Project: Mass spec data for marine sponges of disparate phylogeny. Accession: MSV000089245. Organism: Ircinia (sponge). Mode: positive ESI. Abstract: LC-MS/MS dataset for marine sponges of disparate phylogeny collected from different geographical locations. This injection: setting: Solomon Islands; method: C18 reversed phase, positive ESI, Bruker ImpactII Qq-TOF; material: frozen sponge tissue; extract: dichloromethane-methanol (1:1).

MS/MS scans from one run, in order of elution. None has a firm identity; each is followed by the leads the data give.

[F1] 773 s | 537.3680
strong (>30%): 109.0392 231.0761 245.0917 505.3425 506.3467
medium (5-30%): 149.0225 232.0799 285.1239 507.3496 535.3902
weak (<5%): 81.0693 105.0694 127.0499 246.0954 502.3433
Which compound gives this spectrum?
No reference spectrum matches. Tentative formulas, best first: C33H49N2O4+ 0.59. Under C33H49N2O4+: main product ions: 505.3425 C32H45N2O3+, 285.1239 C16H17N2O3+, 245.0917 C13H13N2O3+, 231.0761 C12H11N2O3+, 149.0225 C8H5O3+, 109.0392 C5H5N2O+. Neutral losses: CH4O to 505.3425.

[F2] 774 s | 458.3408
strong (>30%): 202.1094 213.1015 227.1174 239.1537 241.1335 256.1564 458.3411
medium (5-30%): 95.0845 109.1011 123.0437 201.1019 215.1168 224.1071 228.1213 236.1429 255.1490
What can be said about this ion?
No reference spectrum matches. No formula scored well. Fragments with one fitting formula: 123.0437 C7H7O2+, 109.1011 C8H13+, 95.0845 C7H11+.

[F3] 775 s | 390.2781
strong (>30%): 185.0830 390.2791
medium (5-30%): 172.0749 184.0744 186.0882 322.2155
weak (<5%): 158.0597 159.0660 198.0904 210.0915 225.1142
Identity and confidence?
Tentative composition C27H36NO+. Estimated probability 0.58.
Annotated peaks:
  m/z 158.0597 C10H8NO+
  m/z 172.0749 C11H10NO+
  m/z 184.0744 C12H10NO+
  m/z 185.0830 C12H11NO+•
  m/z 198.0904 C13H12NO+
  m/z 210.0915 C14H12NO+
  m/z 322.2155 C22H28NO+ (C5H8 lost)
  m/z 390.2791 C27H36NO+ (precursor)

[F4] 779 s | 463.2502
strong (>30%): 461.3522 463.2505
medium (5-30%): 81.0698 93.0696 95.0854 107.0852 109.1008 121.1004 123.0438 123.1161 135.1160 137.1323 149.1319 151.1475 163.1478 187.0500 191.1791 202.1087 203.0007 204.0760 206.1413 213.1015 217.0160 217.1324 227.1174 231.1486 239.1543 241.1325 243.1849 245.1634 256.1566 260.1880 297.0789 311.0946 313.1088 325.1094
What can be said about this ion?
C26H39O5S+; most likely C26H38O5S as [M+H]+. No structure assigned. Estimated probability 0.85.
Annotated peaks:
  m/z 81.0698 C6H9+
  m/z 93.0696 C7H9+
  m/z 95.0854 C7H11+
  m/z 107.0852 C8H11+
  m/z 109.1008 C8H13+
  m/z 121.1004 C9H13+
  m/z 123.0438 C7H7O2+
  m/z 123.1161 C9H15+
  m/z 135.1160 C10H15+
  m/z 137.1323 C10H17+
  m/z 149.1319 C11H17+
  m/z 151.1475 C11H19+
  m/z 163.1478 C12H19+
  m/z 191.1791 C14H23+
  m/z 203.0007 C7H7O5S+
  m/z 217.0160 C8H9O5S+
  m/z 297.0789 C14H17O5S+
  m/z 311.0946 C15H19O5S+
  m/z 313.1088 C15H21O5S+
  m/z 325.1094 C16H21O5S+
  m/z 463.2505 C26H39O5S+ (precursor)

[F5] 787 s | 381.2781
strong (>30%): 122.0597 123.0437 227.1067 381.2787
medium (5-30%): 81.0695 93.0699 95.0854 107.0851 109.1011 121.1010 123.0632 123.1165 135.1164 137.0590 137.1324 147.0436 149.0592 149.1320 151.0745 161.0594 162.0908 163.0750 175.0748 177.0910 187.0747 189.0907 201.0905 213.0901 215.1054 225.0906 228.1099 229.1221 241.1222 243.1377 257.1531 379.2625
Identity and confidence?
Composition C26H37O2+; not identified further. Likely class: Prenol lipids. Estimated probability 0.92.
Annotated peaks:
  m/z 81.0695 C6H9+
  m/z 93.0699 C7H9+
  m/z 95.0854 C7H11+
  m/z 107.0851 C8H11+
  m/z 109.1011 C8H13+
  m/z 121.1010 C9H13+
  m/z 123.0437 C7H7O2+
  m/z 123.1165 C9H15+
  m/z 135.1164 C10H15+
  m/z 137.0590 C8H9O2+
  m/z 137.1324 C10H17+
  m/z 147.0436 C9H7O2+
  m/z 149.0592 C9H9O2+
  m/z 149.1320 C11H17+
  m/z 151.0745 C9H11O2+
  m/z 161.0594 C10H9O2+
  m/z 163.0750 C10H11O2+
  m/z 175.0748 C11H11O2+
  m/z 177.0910 C11H13O2+
  m/z 187.0747 C12H11O2+
  m/z 189.0907 C12H13O2+
  m/z 201.0905 C13H13O2+
  m/z 213.0901 C14H13O2+
  m/z 215.1054 C14H15O2+
  m/z 225.0906 C15H13O2+
  m/z 227.1067 C15H15O2+
  m/z 229.1221 C15H17O2+
  m/z 241.1222 C16H17O2+
  m/z 243.1377 C16H19O2+
  m/z 257.1531 C17H21O2+
  m/z 381.2787 C26H37O2+ (precursor)

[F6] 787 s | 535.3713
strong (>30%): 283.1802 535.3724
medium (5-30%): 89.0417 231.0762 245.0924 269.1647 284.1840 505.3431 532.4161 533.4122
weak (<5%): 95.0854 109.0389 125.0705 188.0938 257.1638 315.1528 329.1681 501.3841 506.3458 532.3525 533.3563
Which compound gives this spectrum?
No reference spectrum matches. No formula scored well. Neutral losses: H2S to 501.3841. Fragments with one fitting formula: 125.0705 C6H9N2O+, 109.0389 C5H5N2O+, 95.0854 C7H11+.

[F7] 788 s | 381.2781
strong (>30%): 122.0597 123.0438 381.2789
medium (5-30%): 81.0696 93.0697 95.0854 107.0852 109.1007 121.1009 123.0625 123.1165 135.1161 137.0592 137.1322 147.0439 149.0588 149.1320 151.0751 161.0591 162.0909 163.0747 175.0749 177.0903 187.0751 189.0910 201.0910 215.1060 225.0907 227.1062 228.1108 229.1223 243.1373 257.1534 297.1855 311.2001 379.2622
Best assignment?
Composition C26H37O2+; not identified further. Likely class: Prenol lipids. Estimated probability 0.92.
Annotated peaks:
  m/z 81.0696 C6H9+
  m/z 93.0697 C7H9+
  m/z 95.0854 C7H11+
  m/z 107.0852 C8H11+
  m/z 109.1007 C8H13+
  m/z 121.1009 C9H13+
  m/z 123.0438 C7H7O2+
  m/z 123.1165 C9H15+
  m/z 135.1161 C10H15+
  m/z 137.0592 C8H9O2+
  m/z 137.1322 C10H17+
  m/z 147.0439 C9H7O2+
  m/z 149.0588 C9H9O2+
  m/z 149.1320 C11H17+
  m/z 151.0751 C9H11O2+
  m/z 161.0591 C10H9O2+
  m/z 163.0747 C10H11O2+
  m/z 175.0749 C11H11O2+
  m/z 177.0903 C11H13O2+
  m/z 187.0751 C12H11O2+
  m/z 189.0910 C12H13O2+
  m/z 201.0910 C13H13O2+
  m/z 215.1060 C14H15O2+
  m/z 225.0907 C15H13O2+
  m/z 227.1062 C15H15O2+
  m/z 229.1223 C15H17O2+
  m/z 243.1373 C16H19O2+
  m/z 257.1534 C17H21O2+
  m/z 297.1855 C20H25O2+ (C6H12 lost)
  m/z 311.2001 C21H27O2+ (C5H10 lost)
  m/z 381.2789 C26H37O2+ (precursor)

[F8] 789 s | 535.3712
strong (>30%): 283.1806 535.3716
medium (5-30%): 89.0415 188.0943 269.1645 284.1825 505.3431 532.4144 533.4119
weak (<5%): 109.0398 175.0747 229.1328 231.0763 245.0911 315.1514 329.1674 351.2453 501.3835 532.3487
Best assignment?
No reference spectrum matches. No formula scored well. Neutral losses: H2S to 501.3835. Fragments with one fitting formula: 109.0398 C5H5N2O+.

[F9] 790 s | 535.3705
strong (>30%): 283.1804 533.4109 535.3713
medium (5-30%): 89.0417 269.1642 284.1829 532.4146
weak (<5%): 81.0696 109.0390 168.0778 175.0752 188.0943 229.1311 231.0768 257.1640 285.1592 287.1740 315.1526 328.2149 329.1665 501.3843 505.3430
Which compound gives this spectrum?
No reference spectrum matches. No formula scored well. Fragments with one fitting formula: 109.0390 C5H5N2O+, 81.0696 C6H9+.

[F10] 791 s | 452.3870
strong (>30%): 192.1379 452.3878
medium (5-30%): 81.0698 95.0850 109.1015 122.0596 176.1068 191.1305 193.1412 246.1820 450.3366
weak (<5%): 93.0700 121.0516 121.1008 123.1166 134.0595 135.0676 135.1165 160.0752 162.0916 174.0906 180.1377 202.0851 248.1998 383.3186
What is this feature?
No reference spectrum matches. Tentative formulas, best first: C31H50NO+ 0.50. Fragments with one fitting formula: 135.1165 C10H15+, 122.0596 C7H8NO+, 121.1008 C9H13+, 109.1015 C8H13+, 95.0850 C7H11+, 93.0700 C7H9+, 81.0698 C6H9+.

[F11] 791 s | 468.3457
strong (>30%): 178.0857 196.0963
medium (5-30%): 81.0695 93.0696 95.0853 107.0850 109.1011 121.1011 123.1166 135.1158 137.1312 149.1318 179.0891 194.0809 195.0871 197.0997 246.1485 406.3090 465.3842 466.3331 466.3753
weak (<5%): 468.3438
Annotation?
Tentative composition C30H46NO3+. Estimated probability 0.65.
Annotated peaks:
  m/z 81.0695 C6H9+
  m/z 93.0696 C7H9+
  m/z 95.0853 C7H11+
  m/z 107.0850 C8H11+
  m/z 109.1011 C8H13+
  m/z 121.1011 C9H13+
  m/z 123.1166 C9H15+
  m/z 135.1158 C10H15+
  m/z 137.1312 C10H17+
  m/z 149.1318 C11H17+
  m/z 178.0857 C10H12NO2+
  m/z 194.0809 C10H12NO3+
  m/z 196.0963 C10H14NO3+
  m/z 246.1485 C15H20NO2+
  m/z 406.3090 C28H40NO+ (C2H6O2 lost)
  m/z 468.3438 C30H46NO3+ (precursor)

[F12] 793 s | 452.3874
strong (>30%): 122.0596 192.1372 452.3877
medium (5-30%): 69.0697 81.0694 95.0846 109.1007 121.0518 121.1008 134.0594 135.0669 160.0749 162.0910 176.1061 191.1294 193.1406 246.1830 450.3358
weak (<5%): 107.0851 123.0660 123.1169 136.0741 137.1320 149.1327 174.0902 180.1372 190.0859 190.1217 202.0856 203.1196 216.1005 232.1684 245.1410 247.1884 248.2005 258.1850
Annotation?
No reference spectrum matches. Tentative formulas, best first: C31H50NO+ 0.66. If right, neutral C31H49NO, [M+H]+. Under C31H50NO+: peaks explained: 258.1850 C17H24NO+, 248.2005 C16H26NO+, 232.1684 C15H22NO+, 192.1372 C12H18NO+, 190.1217 C12H16NO+, 180.1372 C11H18NO+, 176.1061 C11H14NO+, 174.0902 C11H12NO+, 162.0910 C10H12NO+, 160.0749 C10H10NO+, 149.1327 C11H17+, 137.1320 C10H17+, 134.0594 C8H8NO+, 123.1169 C9H15+, 122.0596 C7H8NO+, 121.1008 C9H13+, 109.1007 C8H13+, 107.0851 C8H11+, 95.0846 C7H11+, 81.0694 C6H9+, 69.0697 C5H9+.

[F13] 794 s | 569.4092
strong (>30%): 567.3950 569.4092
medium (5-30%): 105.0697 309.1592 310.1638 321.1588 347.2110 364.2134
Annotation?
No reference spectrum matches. Tentative formulas, best first: C38H53N2O2+ 0.37. Fragments with one fitting formula: 105.0697 C8H9+.

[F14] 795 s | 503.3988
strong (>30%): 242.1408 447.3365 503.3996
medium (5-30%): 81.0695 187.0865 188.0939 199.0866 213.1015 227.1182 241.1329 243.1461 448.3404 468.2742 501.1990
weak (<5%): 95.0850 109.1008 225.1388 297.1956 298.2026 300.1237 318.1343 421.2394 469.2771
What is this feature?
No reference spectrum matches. Tentative formulas, best first: C34H51N2O+ 0.36. Neutral losses: C4H8 to 447.3365. Fragments with one fitting formula: 109.1008 C8H13+, 95.0850 C7H11+, 81.0695 C6H9+.

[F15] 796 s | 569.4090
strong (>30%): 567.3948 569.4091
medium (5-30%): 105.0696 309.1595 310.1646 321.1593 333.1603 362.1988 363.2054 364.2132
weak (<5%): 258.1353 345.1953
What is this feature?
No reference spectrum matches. Tentative formulas, best first: C38H53N2O2+ 0.54. If right, neutral C38H52N2O2, [M+H]+. Under C38H53N2O2+: main product ions: 363.2054 C23H27N2O2+, 345.1953 C23H25N2O+, 333.1603 C21H21N2O2+, 321.1593 C20H21N2O2+, 309.1595 C19H21N2O2+, 105.0696 C8H9+.

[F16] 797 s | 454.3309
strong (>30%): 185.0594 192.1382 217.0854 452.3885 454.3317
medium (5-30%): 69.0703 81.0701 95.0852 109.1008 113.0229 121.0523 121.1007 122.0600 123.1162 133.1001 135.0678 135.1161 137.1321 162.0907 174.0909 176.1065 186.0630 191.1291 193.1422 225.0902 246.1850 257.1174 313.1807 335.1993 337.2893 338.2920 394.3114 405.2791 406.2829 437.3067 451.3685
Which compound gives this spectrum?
Tentative composition C29H44NO3+. Estimated probability 0.63.
Annotated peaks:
  m/z 69.0703 C5H9+
  m/z 81.0701 C6H9+
  m/z 95.0852 C7H11+
  m/z 109.1008 C8H13+
  m/z 113.0229 C5H5O3+
  m/z 121.1007 C9H13+
  m/z 122.0600 C7H8NO+
  m/z 123.1162 C9H15+
  m/z 133.1001 C10H13+
  m/z 135.1161 C10H15+
  m/z 137.1321 C10H17+
  m/z 162.0907 C10H12NO+
  m/z 174.0909 C11H12NO+
  m/z 176.1065 C11H14NO+
  m/z 185.0594 C12H9O2+
  m/z 192.1382 C12H18NO+
  m/z 217.0854 C13H13O3+
  m/z 225.0902 C15H13O2+
  m/z 246.1850 C16H24NO+
  m/z 257.1174 C16H17O3+
  m/z 337.2893 C25H37+
  m/z 405.2791 C28H37O2+ (CH7NO lost)
  m/z 454.3317 C29H44NO3+ (precursor)
